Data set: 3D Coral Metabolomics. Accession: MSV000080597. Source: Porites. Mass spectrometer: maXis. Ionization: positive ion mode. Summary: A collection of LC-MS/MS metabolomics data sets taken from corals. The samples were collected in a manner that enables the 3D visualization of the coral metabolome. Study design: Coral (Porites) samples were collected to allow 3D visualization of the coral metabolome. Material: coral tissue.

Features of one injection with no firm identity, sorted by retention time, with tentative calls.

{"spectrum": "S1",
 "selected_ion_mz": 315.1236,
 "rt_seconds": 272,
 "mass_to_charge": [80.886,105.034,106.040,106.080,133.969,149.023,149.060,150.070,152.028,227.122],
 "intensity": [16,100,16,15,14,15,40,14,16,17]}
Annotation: C18H19O5+; most likely C18H18O5 as [M+H]+. No structure assigned. Some main peaks are unassigned, so the spectrum may be mixed.

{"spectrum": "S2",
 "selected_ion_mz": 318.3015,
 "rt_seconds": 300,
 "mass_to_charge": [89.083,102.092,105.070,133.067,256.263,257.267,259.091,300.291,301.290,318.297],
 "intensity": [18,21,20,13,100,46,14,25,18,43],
 "ion": ["","C5H12NO+","C8H9+","","C16H34NO+ (C2H6O2 lost)","","","C18H38NO2+ (H2O lost)","","C18H40NO3+ (precursor)"]}
Annotation: Tentative composition C18H40NO3+.

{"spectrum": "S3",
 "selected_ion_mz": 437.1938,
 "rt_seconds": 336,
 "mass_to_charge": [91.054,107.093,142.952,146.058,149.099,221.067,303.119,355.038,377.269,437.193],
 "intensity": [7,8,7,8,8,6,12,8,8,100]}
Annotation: Tentative composition C24H30NaO6+. This ion alone may not settle the call.

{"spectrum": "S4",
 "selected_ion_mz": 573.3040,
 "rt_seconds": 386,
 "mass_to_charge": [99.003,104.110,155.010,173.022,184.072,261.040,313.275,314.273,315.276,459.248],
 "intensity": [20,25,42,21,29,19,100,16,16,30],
 "ion": ["","","C3H8O5P+","","","C13H9O6+","C19H37O3+","","","C23H40O7P+"]}
Annotation: A weak lead: LPI 16:0, C25H49O12P, [M+H]+.

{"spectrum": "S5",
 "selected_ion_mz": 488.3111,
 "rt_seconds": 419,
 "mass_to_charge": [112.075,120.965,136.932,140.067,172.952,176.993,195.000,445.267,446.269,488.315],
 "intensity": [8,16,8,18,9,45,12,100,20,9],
 "ion": ["C6H10NO+","","","C5H11NNaO2+","","C3H7NaO5P+","","C21H43NaO6P+ (C2H5N lost)","","C23H48NNaO6P+ (precursor)"]}
Annotation: A weak lead: LPE O-18:1, C23H48NO6P, [M+Na]+.

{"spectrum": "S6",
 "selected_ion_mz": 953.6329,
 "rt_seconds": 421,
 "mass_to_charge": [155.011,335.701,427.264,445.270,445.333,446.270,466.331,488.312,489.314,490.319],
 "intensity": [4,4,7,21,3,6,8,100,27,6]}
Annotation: Tentative composition C46H96N2NaO12P2+.

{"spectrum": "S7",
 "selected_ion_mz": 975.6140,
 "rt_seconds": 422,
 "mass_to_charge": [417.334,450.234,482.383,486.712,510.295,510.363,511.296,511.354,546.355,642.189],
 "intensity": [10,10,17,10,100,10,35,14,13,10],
 "ion": ["","C20H36NO10+","C28H52NO5+","","","C25H52NO9+","","","",""]}
Annotation: Tentative composition C53H87N2O14+.
Chance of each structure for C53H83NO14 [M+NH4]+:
001, RAD, COC1CC2CCC(C)C(O)(O2)C(=O)C(=O)N2CCCCC2C(=O)OC(C(C)CC2CCC(OCCO)C(OC)C2)CC(=O)C(C)C=C(C)C(O)C(OC)C(=O)C(C)CC(C)C=CC=CC=C1C (0.10)
something else (0.90)

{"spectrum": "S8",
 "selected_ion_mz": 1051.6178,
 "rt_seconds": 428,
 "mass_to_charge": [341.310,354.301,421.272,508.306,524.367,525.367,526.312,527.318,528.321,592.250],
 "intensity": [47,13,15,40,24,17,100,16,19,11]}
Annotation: Tentative composition C48H97N2O18P2+. This scan alone may not settle the call. Some main peaks are unassigned, so the spectrum may be mixed.

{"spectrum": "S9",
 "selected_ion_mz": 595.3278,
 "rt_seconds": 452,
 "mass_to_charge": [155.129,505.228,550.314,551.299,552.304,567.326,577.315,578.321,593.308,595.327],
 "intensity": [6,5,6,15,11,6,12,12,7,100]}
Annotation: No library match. No formula scored well. Losses from the precursor: H2O to 577.315.

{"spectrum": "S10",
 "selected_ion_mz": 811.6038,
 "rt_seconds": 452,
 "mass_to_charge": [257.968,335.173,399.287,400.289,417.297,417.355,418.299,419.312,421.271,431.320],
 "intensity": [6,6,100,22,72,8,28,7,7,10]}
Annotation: The ion is C48H84NaO8+. This scan alone may not settle the call.

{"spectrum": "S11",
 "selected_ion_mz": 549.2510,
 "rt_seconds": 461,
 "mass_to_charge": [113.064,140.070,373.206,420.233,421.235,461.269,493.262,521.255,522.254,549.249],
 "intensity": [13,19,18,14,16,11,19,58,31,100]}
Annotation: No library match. No formula scored well. Losses from the precursor: CO to 521.255.

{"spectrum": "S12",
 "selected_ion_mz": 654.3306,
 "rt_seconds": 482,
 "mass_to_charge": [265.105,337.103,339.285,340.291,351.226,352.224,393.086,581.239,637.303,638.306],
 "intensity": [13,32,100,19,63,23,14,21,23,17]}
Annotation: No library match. No formula scored well. Losses from the precursor: NH3 to 637.303.

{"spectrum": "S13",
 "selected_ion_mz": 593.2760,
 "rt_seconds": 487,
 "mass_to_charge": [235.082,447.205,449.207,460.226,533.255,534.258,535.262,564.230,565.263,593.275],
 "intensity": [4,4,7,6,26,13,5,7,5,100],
 "ion": ["C10H11N4O3+","","C26H29N2O5+","","C33H33N4O3+ (C2H4O2 lost)","","","","","C35H37N4O5+ (precursor)"]}
Annotation: Tentative composition C35H37N4O5+. This scan alone may not settle the call.

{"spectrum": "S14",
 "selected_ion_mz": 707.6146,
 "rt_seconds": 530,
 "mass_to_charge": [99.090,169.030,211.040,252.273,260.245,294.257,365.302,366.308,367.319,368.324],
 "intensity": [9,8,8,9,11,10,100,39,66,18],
 "ion": ["","","","","","","C23H41O3+","","C23H43O3+",""]}
Annotation: The ion is C44H83O6+. This scan alone may not settle the call.

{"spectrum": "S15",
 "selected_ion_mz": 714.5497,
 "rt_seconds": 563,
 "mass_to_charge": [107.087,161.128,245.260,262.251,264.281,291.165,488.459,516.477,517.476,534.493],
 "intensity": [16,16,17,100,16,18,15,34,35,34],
 "ion": ["","","","C18H32N+","","","","C34H62NO2+","C38H61+",""]}
Annotation: C40H76NO9+; most likely C40H75NO9 as [M+H]+. No structure assigned.

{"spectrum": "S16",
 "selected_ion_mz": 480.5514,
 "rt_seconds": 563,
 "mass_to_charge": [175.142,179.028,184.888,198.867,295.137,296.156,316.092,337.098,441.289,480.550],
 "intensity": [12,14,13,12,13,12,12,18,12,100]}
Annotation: Tentative composition C33H70N+. This scan alone may not settle the call. Some main peaks are unassigned, so the spectrum may be mixed.

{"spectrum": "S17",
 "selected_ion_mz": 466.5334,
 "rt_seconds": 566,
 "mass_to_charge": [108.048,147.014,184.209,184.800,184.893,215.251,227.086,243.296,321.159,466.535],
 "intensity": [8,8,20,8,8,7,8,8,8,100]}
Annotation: Tentative composition C32H68N+. This scan alone may not settle the call.

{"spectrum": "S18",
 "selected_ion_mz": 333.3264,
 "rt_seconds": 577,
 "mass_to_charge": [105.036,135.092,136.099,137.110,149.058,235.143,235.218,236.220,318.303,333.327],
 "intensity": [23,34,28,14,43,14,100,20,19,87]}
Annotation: Tentative composition C22H41N2+.

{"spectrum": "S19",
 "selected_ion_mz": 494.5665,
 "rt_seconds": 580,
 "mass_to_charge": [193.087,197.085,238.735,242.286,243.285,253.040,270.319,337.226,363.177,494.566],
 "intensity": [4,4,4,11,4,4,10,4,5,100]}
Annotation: Tentative composition C34H72N+.

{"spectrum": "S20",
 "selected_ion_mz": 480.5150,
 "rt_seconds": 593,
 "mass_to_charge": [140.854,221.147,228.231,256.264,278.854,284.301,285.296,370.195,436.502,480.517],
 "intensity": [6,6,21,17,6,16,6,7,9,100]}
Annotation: Tentative composition C32H66NO+.

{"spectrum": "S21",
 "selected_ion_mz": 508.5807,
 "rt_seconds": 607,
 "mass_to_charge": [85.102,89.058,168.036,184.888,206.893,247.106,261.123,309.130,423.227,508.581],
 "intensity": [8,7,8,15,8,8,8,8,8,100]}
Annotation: Tentative composition C35H74N+.

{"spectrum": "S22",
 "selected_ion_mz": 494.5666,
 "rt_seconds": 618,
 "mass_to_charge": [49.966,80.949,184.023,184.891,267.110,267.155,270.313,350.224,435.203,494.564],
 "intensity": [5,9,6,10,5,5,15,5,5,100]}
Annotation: Tentative composition C34H72N+.

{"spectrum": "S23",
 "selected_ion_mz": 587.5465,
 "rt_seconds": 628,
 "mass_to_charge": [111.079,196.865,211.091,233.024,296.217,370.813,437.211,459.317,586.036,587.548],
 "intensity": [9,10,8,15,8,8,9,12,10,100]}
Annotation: Tentative composition C36H72N2NaO2+. This ion alone may not settle the call.

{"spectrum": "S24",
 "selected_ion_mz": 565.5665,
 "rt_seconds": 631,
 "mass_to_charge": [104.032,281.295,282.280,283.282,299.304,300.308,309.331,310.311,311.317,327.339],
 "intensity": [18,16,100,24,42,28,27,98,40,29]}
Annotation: Tentative composition C36H73N2O2+.

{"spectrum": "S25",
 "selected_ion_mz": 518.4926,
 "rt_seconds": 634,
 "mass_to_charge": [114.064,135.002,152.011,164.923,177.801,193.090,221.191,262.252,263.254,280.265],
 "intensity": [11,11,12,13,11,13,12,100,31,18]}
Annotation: A weak lead: Cer 34:2;O2, C34H65NO3, [M+H-H2O]+.

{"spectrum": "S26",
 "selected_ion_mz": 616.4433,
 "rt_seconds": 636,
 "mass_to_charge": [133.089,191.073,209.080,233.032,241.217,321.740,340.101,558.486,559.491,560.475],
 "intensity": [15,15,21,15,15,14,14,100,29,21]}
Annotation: Tentative composition C33H62NO9+. Some main peaks are unassigned, so the spectrum may be mixed.

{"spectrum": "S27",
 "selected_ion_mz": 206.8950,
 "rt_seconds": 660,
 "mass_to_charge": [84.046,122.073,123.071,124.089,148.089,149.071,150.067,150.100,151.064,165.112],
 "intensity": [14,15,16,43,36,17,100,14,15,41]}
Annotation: Tentative composition C5HBrKN2+. Some main peaks are unassigned, so the spectrum may be mixed.

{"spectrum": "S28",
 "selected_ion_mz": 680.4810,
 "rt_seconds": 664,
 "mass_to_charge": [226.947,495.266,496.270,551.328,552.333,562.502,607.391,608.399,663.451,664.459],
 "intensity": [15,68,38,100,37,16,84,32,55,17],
 "ion": ["","C30H40O4P+","","C34H48O4P+","","C39H64NO+","C38H56O4P+ (C4H11N lost)","","C42H64O4P+ (NH3 lost)",""]}
Annotation: Likely Tris(2,4-di-tert-butylphenyl)phosphate, CC(C)(C)c1ccc(OP(=O)(Oc2ccc(C(C)(C)C)cc2C(C)(C)C)Oc2ccc(C(C)(C)C)cc2C(C)(C)C)c(C(C)(C)C)c1 (C42H63O4P, [M+NH4]+). Likely class: Organic phosphoric acids and derivatives.
Chance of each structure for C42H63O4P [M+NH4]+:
Tris(2,4-di-tert-butylphenyl)phosphate, CC(C)(C)c1ccc(OP(=O)(Oc2ccc(C(C)(C)C)cc2C(C)(C)C)Oc2ccc(C(C)(C)C)cc2C(C)(C)C)c(C(C)(C)C)c1 (0.78)
something else (0.22)

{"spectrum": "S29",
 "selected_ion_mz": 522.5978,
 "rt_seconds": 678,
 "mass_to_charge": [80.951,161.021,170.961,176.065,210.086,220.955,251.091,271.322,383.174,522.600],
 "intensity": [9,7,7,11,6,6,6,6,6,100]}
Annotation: Tentative composition C36H76N+.

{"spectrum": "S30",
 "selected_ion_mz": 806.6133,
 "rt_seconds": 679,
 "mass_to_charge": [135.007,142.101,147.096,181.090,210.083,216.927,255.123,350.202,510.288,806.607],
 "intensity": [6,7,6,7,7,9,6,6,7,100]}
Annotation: Tentative composition C45H85NNaO9+. This ion alone may not settle the call.
